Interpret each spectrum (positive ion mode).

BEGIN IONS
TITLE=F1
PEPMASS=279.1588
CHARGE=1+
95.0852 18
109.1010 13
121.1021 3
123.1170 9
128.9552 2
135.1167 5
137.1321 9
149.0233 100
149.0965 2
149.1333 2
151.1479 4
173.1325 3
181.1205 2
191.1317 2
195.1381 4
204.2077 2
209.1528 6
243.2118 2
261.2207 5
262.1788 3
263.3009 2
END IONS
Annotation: Likely formula C16H22O4 ([M+H]+, ion C16H23O4+). (p = 0.94). Eluted at 10.6 min.
Ranked candidates for C16H22O4 [M+H]+: 0.30 Dibutyl phthalate, CCCCOC(=O)c1ccccc1C(=O)OCCCC; 0.07 Diisobutyl phthalate, CC(C)COC(=O)c1ccccc1C(=O)OCC(C)C; 0.05 MEHP, CCCCC(CC)COC(=O)c1ccccc1C(=O)O; 0.58 other
Fragment ions: 209.1528 C13H21O2+ (loss of C3H2O2); 195.1381 C12H19O2+ (loss of C4H4O2); 151.1479 C11H19+; 149.0233 C8H5O3+; 137.1321 C10H17+; 135.1167 C10H15+; 123.1170 C9H15+; 109.1010 C8H13+; 95.0852 C7H11+

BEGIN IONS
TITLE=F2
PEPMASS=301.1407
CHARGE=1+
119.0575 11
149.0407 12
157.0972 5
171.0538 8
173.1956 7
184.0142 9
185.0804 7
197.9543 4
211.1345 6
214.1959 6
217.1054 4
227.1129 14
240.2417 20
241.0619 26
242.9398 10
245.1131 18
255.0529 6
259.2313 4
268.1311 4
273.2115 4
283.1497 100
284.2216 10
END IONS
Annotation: The ion is C16H22NaO4+. Another ion of the same compound would help confirm this. Much of the strong signal is not assigned to this ion. Eluted at 11.1 min.

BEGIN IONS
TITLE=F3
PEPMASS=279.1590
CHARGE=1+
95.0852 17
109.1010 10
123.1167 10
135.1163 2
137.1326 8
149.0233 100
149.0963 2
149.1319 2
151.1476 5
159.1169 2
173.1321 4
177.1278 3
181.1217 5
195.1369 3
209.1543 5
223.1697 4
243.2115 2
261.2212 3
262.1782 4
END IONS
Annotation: Likely formula C16H22O4 ([M+H]+, ion C16H23O4+). (p = 0.94). Eluted at 10.7 min.
Ranked candidates for C16H22O4 [M+H]+: 0.30 Dibutyl phthalate, CCCCOC(=O)c1ccccc1C(=O)OCCCC; 0.07 Diisobutyl phthalate, CC(C)COC(=O)c1ccccc1C(=O)OCC(C)C; 0.05 MEHP, CCCCC(CC)COC(=O)c1ccccc1C(=O)O; 0.58 other
Fragment ions: 223.1697 C14H23O2+ (loss of C2O2); 209.1543 C13H21O2+ (loss of C3H2O2); 181.1217 C11H17O2+ (loss of C5H6O2); 151.1476 C11H19+; 149.0233 C8H5O3+; 137.1326 C10H17+; 123.1167 C9H15+; 109.1010 C8H13+; 95.0852 C7H11+

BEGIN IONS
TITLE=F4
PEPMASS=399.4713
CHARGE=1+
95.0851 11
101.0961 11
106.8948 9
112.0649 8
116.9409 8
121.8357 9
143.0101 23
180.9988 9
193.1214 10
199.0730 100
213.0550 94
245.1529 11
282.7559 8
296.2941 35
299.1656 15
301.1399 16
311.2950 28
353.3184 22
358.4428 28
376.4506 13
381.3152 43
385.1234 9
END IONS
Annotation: By mass alone: 101.0961 C6H13O+, 95.0851 C7H11+. Formula: undetermined. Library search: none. Eluted at 10.8 min.

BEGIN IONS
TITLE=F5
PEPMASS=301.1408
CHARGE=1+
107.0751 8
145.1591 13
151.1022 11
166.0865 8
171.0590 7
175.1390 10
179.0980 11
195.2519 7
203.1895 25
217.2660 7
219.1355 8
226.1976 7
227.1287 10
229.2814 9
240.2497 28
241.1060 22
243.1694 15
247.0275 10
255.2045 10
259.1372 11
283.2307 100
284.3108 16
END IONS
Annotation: By mass alone: 166.0865 C9H12NO2+, 145.1591 C9H21O+. Formula: undetermined. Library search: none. Eluted at 10.7 min.

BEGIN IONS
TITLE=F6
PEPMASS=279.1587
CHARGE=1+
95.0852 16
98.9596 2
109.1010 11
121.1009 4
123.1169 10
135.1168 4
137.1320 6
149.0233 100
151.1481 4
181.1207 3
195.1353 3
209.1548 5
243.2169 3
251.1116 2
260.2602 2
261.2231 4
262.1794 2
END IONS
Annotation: Likely formula C16H22O4 ([M+H]+, ion C16H23O4+). (p = 0.95). Eluted at 10.9 min.
Ranked candidates for C16H22O4 [M+H]+: 0.30 Dibutyl phthalate, CCCCOC(=O)c1ccccc1C(=O)OCCCC; 0.07 Diisobutyl phthalate, CC(C)COC(=O)c1ccccc1C(=O)OCC(C)C; 0.05 MEHP, CCCCC(CC)COC(=O)c1ccccc1C(=O)O; 0.58 other
Fragment ions: 149.0233 C8H5O3+; 137.1320 C10H17+; 135.1168 C10H15+; 123.1169 C9H15+; 109.1010 C8H13+; 95.0852 C7H11+

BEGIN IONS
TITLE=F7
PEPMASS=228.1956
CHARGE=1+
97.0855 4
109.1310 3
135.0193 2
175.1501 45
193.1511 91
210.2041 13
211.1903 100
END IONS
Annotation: The ion is C13H26NO2+. A better scan would help confirm this. Much of the strong signal is not assigned to this ion. Eluted at 10.6 min.

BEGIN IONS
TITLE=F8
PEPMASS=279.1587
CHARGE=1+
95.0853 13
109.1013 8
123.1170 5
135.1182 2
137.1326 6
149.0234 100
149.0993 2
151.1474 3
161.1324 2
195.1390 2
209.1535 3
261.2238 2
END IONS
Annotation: [M+H]+ of C16H22O4; a weak lead is Dibutyl phthalate, CCCCOC(=O)c1ccccc1C(=O)OCCCC or something close to it. (p = 0.50). Eluted at 11.1 min.
Ranked candidates for C16H22O4 [M+H]+: 0.50 Dibutyl phthalate, CCCCOC(=O)c1ccccc1C(=O)OCCCC; 0.07 Diisobutyl phthalate, CC(C)COC(=O)c1ccccc1C(=O)OCC(C)C; 0.05 MEHP, CCCCC(CC)COC(=O)c1ccccc1C(=O)O; 0.38 other
Fragment ions: 149.0234 C8H5O3+; 137.1326 C10H17+; 123.1170 C9H15+; 109.1013 C8H13+; 95.0853 C7H11+

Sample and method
Source: Homo sapiens
Acquired on: LTQ Velos ETD
Clinical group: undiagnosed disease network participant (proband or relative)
Method: LC-MS/MS lipidomics, positive mode
Material: blood plasma
Project: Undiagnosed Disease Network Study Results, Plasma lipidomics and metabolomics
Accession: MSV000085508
